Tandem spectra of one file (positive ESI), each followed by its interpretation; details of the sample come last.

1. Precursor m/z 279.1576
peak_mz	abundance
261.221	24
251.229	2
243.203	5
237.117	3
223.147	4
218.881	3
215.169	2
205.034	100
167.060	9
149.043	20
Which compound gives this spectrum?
The ion is C16H23O4+. This scan alone may not settle the call. Some main peaks are unassigned, so the spectrum may be mixed. It comes off at 1040 s.

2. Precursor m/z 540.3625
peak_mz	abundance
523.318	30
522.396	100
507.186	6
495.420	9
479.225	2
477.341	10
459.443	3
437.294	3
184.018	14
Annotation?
Tentative composition C26H55NO8P+. Some main peaks are unassigned, so the spectrum may be mixed. It comes off at 1035 s.

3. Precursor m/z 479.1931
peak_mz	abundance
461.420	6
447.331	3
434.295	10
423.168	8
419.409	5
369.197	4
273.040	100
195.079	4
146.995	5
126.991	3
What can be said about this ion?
Tentative composition C21H37O8P2+. This scan alone may not settle the call. Some main peaks are unassigned, so the spectrum may be mixed. It comes off at 1115 s.

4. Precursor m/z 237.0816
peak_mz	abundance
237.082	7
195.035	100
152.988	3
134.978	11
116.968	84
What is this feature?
Reads as calcium adduct ion (CaC8H21O3S+). (p = 0.93). It comes off at 1083 s.

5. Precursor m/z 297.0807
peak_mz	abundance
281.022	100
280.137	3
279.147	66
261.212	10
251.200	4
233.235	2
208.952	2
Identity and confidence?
Reads as siloxane background ion. This scan alone may not settle the call. (p = 0.93). It comes off at 1064 s.

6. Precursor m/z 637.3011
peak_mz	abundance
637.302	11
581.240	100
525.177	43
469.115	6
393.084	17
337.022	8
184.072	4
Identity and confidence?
Neutral losses: C4H8 to 581.240. Candidate ion formulas, none certain: C27H50NaO15+ (100% of fragment height). It comes off at 1150 s.

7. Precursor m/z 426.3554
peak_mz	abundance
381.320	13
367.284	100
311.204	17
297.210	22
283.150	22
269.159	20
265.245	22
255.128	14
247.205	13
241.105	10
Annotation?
Tentative composition C25H48NO4+. It comes off at 1092 s.

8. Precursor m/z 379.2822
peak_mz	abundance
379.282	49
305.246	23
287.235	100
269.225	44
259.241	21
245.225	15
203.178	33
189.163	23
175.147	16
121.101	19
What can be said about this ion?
Likely formula C23H38O4 ([M+H]+, ion C23H39O4+). Likely class: Glycerolipids. (p = 1.00). It comes off at 1098 s.
Peak assignments: 379.282 C23H39O4+ (precursor); 305.246 C20H33O2+ loss of C3H6O2; 287.235 C20H31O+ loss of C3H8O3; 269.225 C20H29+; 259.241 C19H31+; 245.225 C18H29+; 203.178 C15H23+; 189.163 C14H21+; 175.147 C13H19+; 121.101 C9H13+

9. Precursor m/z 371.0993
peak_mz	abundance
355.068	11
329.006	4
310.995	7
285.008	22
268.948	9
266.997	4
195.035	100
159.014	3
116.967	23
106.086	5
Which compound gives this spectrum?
Reads as siloxane background ion. This scan alone may not settle the call. (p = 0.93). It comes off at 1060 s.

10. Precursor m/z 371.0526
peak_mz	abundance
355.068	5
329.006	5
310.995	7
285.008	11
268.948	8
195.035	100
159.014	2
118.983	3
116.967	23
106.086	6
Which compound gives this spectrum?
Reads as metal adduct ion. (p = 0.78). It comes off at 1127 s.

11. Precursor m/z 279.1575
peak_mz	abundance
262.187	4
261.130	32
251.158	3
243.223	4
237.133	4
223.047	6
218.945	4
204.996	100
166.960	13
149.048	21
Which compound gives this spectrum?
The ion is C16H23O4+. This scan alone may not settle the call. Some main peaks are unassigned, so the spectrum may be mixed. It comes off at 1114 s.

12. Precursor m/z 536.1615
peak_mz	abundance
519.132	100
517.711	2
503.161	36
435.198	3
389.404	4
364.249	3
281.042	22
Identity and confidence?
Reads as siloxane background ion. This scan alone may not settle the call. (p = 0.93). It comes off at 1076 s.

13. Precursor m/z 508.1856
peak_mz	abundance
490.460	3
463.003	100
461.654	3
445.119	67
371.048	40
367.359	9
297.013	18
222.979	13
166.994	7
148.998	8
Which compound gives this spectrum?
Reads as siloxane background ion. This scan alone may not settle the call. (p = 0.93). It comes off at 1053 s.

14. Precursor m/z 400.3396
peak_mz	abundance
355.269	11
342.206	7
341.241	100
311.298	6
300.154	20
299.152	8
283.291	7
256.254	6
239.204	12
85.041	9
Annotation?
Tentative composition C23H46NO4+. Some main peaks are unassigned, so the spectrum may be mixed. It comes off at 1094 s.

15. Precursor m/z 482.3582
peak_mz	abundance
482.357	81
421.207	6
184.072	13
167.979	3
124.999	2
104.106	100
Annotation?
Likely the lipid LPC O-16:0 (C24H52NO6P, [M+H]+). (p = 0.83). It comes off at 1100 s.
Peak assignments: 482.357 C24H53NO6P+ (precursor); 184.072 C5H15NO4P+; 104.106 C5H14NO+

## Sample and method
Source: Mus musculus
Instrument: LTQ Orbitrap Velos Pro
Material: lung
Time: 7 days
Method: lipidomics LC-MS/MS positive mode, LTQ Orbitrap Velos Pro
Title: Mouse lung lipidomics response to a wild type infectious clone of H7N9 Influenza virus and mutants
